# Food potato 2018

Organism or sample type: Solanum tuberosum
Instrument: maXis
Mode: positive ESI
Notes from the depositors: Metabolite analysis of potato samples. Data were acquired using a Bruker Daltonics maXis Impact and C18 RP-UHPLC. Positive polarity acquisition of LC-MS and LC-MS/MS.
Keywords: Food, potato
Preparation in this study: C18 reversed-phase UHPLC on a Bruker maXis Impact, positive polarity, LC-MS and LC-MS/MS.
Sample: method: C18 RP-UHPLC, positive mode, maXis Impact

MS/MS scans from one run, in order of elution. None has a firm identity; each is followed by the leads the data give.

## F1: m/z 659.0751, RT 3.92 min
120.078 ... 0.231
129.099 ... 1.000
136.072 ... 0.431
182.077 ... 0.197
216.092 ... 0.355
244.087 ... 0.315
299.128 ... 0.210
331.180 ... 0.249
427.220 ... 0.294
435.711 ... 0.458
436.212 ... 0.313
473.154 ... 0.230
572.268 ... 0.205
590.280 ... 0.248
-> No confident formula. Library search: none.

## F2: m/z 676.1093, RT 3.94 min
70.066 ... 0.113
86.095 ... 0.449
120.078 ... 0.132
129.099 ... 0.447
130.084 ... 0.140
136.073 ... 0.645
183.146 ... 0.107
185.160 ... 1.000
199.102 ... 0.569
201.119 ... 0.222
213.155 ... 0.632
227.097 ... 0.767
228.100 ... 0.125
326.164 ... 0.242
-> Small ions: 86.095 C5H12N+, 70.066 C4H8N+. Often a marker: 86.095 (leucine or isoleucine immonium); isomers are possible. No confident formula. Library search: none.

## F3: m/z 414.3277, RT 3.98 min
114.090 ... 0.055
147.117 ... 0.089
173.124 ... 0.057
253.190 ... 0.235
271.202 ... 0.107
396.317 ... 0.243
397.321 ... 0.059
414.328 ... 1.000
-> Precursor loses H2O to 396.317. Formula candidates: C22H44N3O4+ (score 0.34, explains 79%). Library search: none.

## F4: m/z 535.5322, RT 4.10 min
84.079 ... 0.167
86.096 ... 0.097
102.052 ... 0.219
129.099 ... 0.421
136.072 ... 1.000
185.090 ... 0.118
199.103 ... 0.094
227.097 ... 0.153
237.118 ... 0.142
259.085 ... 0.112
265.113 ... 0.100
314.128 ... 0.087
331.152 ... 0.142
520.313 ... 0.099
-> Small ions: 102.052 C4H8NO2+, 86.096 C5H12N+, 84.079 C5H10N+. Often a marker: 84.079 (lysine or pipecolate immonium); isomers are possible. No confident formula. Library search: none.

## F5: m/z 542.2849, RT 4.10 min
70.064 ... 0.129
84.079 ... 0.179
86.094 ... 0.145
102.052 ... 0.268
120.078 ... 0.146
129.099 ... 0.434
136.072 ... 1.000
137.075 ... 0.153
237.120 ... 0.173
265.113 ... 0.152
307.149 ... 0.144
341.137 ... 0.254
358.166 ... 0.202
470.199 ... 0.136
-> Small ions: 102.052 C4H8NO2+, 84.079 C5H10N+, 70.064 C4H8N+. Often a marker: 84.079 (lysine or pipecolate immonium); isomers are possible. No confident formula. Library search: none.

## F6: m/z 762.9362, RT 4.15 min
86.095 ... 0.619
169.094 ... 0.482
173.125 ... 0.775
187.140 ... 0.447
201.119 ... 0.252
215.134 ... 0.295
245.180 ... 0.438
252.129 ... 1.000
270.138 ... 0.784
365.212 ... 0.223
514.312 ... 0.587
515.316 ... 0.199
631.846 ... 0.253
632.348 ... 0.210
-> Small ions: 86.095 C5H12N+. Often a marker: 86.095 (leucine or isoleucine immonium); isomers are possible. No confident formula. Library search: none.

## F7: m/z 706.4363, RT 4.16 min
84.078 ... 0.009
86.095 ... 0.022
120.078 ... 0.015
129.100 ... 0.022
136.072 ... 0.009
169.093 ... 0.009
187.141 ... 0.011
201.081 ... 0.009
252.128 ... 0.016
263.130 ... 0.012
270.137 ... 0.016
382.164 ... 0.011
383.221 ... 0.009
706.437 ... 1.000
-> Small ions: 86.095 C5H12N+. Often a marker: 86.095 (leucine or isoleucine immonium); isomers are possible. No confident formula. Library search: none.

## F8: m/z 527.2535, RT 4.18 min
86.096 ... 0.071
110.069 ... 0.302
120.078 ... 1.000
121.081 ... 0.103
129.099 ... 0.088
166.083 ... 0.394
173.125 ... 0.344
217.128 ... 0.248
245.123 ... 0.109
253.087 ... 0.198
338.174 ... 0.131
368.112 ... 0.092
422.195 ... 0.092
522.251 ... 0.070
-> Small ions: 86.096 C5H12N+. No confident formula. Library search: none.

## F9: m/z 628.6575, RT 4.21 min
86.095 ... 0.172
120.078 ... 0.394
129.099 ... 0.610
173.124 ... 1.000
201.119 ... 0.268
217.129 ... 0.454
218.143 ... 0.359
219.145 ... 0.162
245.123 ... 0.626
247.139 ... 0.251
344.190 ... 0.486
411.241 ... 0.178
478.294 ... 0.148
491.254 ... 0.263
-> Small ions: 86.095 C5H12N+. Often a marker: 86.095 (leucine or isoleucine immonium); isomers are possible. No confident formula. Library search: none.

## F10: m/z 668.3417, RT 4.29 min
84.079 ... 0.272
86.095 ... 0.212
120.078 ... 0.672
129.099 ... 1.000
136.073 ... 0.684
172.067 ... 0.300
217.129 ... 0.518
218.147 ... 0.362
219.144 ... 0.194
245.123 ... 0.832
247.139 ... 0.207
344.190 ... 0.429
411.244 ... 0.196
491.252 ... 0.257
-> Small ions: 86.095 C5H12N+, 84.079 C5H10N+. Often a marker: 86.095 (leucine or isoleucine immonium), 84.079 (lysine or pipecolate immonium); isomers are possible. No confident formula. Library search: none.

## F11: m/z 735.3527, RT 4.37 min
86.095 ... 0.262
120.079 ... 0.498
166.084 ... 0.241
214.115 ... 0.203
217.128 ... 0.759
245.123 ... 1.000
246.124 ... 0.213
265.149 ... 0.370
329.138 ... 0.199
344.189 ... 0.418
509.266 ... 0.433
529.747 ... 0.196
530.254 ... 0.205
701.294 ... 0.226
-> Small ions: 86.095 C5H12N+. Often a marker: 86.095 (leucine or isoleucine immonium); isomers are possible. No confident formula. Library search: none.

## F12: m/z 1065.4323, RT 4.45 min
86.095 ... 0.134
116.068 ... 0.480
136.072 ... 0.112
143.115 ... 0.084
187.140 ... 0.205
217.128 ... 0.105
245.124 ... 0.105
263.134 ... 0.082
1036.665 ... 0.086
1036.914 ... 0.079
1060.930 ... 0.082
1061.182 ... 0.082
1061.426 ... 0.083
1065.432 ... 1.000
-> Small ions: 116.068 C5H10NO2+, 86.095 C5H12N+. Often a marker: 86.095 (leucine or isoleucine immonium); isomers are possible. No confident formula. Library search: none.

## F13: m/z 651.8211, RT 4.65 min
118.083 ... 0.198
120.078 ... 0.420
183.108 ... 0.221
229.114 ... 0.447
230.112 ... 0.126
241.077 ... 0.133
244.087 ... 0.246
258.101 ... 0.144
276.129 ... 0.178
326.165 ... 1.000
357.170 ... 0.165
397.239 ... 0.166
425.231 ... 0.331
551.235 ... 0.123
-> No confident formula. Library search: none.

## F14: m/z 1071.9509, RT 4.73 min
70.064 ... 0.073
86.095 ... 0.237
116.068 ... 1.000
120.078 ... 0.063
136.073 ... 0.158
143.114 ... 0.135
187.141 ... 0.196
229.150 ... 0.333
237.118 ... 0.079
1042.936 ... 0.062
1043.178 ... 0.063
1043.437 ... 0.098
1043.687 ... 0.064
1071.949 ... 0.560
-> Small ions: 116.068 C5H10NO2+, 86.095 C5H12N+, 70.064 C4H8N+. Often a marker: 86.095 (leucine or isoleucine immonium); isomers are possible. No confident formula. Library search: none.

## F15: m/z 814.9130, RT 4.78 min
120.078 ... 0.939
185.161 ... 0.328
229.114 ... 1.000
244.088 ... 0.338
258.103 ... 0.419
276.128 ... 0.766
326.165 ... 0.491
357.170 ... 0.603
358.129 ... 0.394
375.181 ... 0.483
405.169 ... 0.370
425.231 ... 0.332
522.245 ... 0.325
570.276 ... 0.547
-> No confident formula. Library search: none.

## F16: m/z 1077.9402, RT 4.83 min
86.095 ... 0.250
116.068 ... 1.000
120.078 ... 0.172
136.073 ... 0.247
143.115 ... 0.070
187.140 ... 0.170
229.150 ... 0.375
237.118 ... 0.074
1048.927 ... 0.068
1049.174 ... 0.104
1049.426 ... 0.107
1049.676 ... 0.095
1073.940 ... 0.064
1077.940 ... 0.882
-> Small ions: 116.068 C5H10NO2+, 86.095 C5H12N+. Often a marker: 86.095 (leucine or isoleucine immonium); isomers are possible. No confident formula. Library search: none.

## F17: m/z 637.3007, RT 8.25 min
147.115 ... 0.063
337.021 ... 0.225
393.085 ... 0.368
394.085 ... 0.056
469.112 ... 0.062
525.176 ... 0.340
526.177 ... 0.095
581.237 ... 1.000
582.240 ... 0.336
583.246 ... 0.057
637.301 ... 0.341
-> Best ion formula, uncertain: C33H51O8P2+. Confidence 0.58.
Fragment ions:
- 147.115: C11H15+
- 393.085: C15H23O8P2+
- 469.112: C21H27O8P2+ (C12H24 lost)
- 525.176: C25H35O8P2+ (C8H16 lost)
- 581.237: C29H43O8P2+ (C4H8 lost)
- 637.301: C33H51O8P2+ (precursor)

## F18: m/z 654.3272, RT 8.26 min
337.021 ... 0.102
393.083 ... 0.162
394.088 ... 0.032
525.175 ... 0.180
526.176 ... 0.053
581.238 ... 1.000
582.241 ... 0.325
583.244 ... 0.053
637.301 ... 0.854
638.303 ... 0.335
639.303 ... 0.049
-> Precursor loses NH3 to 637.301. Formula candidates: C36H48NO10+ (score 0.29, explains 100%); C42H44N3O4+ (score 0.15, explains 100%). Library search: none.

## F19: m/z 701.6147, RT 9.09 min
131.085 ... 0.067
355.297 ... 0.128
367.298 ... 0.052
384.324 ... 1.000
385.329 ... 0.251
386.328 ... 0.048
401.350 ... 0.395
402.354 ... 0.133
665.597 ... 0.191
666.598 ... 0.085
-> Best ion formula, uncertain: C44H81N2O4+. Class: Fatty Acyls. Confidence 0.67.
Fragment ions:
- 131.085: C10H11+
- 367.298: C26H39O+
- 384.324: C26H42NO+
- 401.350: C26H45N2O+
- 665.597: C44H77N2O2+ (2 H2O lost)
Ranked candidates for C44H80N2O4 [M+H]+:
- CCCCCCC(O)CCCCCCCCCCC(=O)NCc1cccc(CNC(=O)CCCCCCCCCCC(O)CCCCCC)c1 (0.28)
- CCCCCCC(O)CCCCCCCCCCC(=O)NCc1ccc(CNC(=O)CCCCCCCCCCC(O)CCCCCC)cc1 (0.17)
- CCCCCCCC(O)CCCCCCCCCC(=O)NCc1cccc(CNC(=O)CCCCCCCCCC(O)CCCCCCC)c1 (0.03)
- something else (0.52)

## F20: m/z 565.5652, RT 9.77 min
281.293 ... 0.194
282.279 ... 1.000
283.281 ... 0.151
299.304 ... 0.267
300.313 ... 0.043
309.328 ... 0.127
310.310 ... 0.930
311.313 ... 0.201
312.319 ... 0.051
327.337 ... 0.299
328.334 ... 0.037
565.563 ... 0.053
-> [M+H]+ of C36H72N2O2; probably N-[2-(hexadecanoylamino)ethyl]octadecanamide, CCCCCCCCCCCCCCCCCC(=O)NCCNC(=O)CCCCCCCCCCCCCCC or a near isomer. Class: Fatty Acyls. Confidence 0.73.
Fragment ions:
- 281.293: C18H37N2+
- 282.279: C18H36NO+
- 299.304: C18H39N2O+
- 309.328: C20H41N2+
- 310.310: C20H40NO+
- 327.337: C20H43N2O+
- 565.563: C36H73N2O2+ (precursor)
Ranked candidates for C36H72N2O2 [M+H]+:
- N-[2-(hexadecanoylamino)ethyl]octadecanamide, CCCCCCCCCCCCCCCCCC(=O)NCCNC(=O)CCCCCCCCCCCCCCC (0.73)
- something else (0.27)

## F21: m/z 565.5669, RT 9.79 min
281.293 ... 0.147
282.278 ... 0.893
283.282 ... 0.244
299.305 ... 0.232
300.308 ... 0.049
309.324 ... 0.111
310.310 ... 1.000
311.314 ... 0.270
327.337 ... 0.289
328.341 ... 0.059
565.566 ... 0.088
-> [M+H]+ of C36H72N2O2; probably N-[2-(hexadecanoylamino)ethyl]octadecanamide, CCCCCCCCCCCCCCCCCC(=O)NCCNC(=O)CCCCCCCCCCCCCCC or a near isomer. Class: Fatty Acyls. Confidence 0.73.
Fragment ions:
- 281.293: C18H37N2+
- 282.278: C18H36NO+
- 299.305: C18H39N2O+
- 309.324: C20H41N2+
- 310.310: C20H40NO+
- 327.337: C20H43N2O+
- 565.566: C36H73N2O2+ (precursor)
Ranked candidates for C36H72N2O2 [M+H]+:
- N-[2-(hexadecanoylamino)ethyl]octadecanamide, CCCCCCCCCCCCCCCCCC(=O)NCCNC(=O)CCCCCCCCCCCCCCC (0.73)
- something else (0.27)

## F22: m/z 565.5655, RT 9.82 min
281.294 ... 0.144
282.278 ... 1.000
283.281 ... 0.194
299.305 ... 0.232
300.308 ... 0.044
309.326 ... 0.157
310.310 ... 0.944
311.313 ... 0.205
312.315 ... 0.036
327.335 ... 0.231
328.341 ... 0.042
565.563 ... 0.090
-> [M+H]+ of C36H72N2O2; probably N-[2-(hexadecanoylamino)ethyl]octadecanamide, CCCCCCCCCCCCCCCCCC(=O)NCCNC(=O)CCCCCCCCCCCCCCC or a near isomer. Confidence 0.73.
Fragment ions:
- 281.294: C18H37N2+
- 282.278: C18H36NO+
- 299.305: C18H39N2O+
- 309.326: C20H41N2+
- 310.310: C20H40NO+
- 327.335: C20H43N2O+
- 565.563: C36H73N2O2+ (precursor)
Ranked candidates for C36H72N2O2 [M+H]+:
- N-[2-(hexadecanoylamino)ethyl]octadecanamide, CCCCCCCCCCCCCCCCCC(=O)NCCNC(=O)CCCCCCCCCCCCCCC (0.73)
- something else (0.27)

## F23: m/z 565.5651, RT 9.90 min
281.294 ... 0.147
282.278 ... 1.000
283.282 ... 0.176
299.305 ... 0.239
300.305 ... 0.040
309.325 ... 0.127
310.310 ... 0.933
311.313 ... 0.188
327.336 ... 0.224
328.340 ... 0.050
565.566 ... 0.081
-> [M+H]+ of C36H72N2O2; probably N-[2-(hexadecanoylamino)ethyl]octadecanamide, CCCCCCCCCCCCCCCCCC(=O)NCCNC(=O)CCCCCCCCCCCCCCC or a near isomer. Class: Fatty Acyls. Confidence 0.73.
Fragment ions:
- 281.294: C18H37N2+
- 282.278: C18H36NO+
- 299.305: C18H39N2O+
- 309.325: C20H41N2+
- 310.310: C20H40NO+
- 327.336: C20H43N2O+
- 565.566: C36H73N2O2+ (precursor)
Ranked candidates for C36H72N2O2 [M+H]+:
- N-[2-(hexadecanoylamino)ethyl]octadecanamide, CCCCCCCCCCCCCCCCCC(=O)NCCNC(=O)CCCCCCCCCCCCCCC (0.73)
- something else (0.27)

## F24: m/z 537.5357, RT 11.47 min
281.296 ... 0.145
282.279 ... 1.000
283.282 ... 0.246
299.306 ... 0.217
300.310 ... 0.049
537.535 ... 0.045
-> Tentatively N-[2-(hexadecanoylamino)ethyl]hexadecanamide, CCCCCCCCCCCCCCCC(=O)NCCNC(=O)CCCCCCCCCCCCCCC or a related isomer (C34H68N2O2, [M+H]+). Class: Fatty Acyls. Confidence 0.68.
Fragment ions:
- 281.296: C18H37N2+
- 282.279: C18H36NO+
- 299.306: C18H39N2O+
- 537.535: C34H69N2O2+ (precursor)
Ranked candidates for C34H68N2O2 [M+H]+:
- N-[2-(hexadecanoylamino)ethyl]hexadecanamide, CCCCCCCCCCCCCCCC(=O)NCCNC(=O)CCCCCCCCCCCCCCC (0.68)
- something else (0.32)

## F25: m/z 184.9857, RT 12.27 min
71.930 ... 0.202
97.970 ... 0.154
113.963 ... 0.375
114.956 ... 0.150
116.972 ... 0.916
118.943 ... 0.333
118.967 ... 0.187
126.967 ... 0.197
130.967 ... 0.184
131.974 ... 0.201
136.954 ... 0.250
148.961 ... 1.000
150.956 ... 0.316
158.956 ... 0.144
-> Likely inorganic or metal-containing ion. Confidence 0.80.
